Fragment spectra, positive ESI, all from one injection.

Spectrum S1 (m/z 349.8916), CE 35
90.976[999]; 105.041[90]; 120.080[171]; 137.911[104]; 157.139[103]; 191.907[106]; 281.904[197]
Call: Reads as inorganic or metal-containing ion. (p = 0.80). Eluted at 560 s.

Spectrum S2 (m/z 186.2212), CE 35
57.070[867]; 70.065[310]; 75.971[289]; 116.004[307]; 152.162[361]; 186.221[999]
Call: The ion is C12H28N+. Eluted at 561 s.

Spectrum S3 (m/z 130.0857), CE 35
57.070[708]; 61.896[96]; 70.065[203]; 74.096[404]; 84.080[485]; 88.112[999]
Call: Ion C6H12NO2+, likely [M+H]+ of C6H11NO2; structure open. A better scan would help confirm this. (p = 0.87) The spectrum may be mixed. Eluted at 561 s.
Chance of each structure for C6H11NO2 [M+H]+: 2-iminohexanoic acid, CCCCC(=N)C(=O)O 0.04 | 2-imino-3-methylpentanoic acid, CCC(C)C(=N)C(=O)O 0.03 | Pipecolic acid, O=C(O)C1CCCCN1 0.03 | not listed 0.90
Peaks: 84.080 C5H10N+ loss of CH2O2 | 74.096 C4H12N+ loss of C2O2 | 70.065 C4H8N+ loss of C2H4O2 | 57.070 C4H9+ loss of C2H3NO2

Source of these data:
Source: Homo sapiens
MS platform: Obitrap ID-X Tribrid
Study design: Human tibial bone from four body donors was sampled fresh and again after skeletonisation outdoors at several post-mortem intervals. Metabolomics and lipidomics were run to find markers that separate fresh from decomposed bone and estimate the post-mortem interval.
Time: 834 days post-mortem
Clinical group: deceased body donor
Method: HILIC, positive ESI, metabolomics
Decomposition stage: Skeletonised
Material: tibial bone
Project: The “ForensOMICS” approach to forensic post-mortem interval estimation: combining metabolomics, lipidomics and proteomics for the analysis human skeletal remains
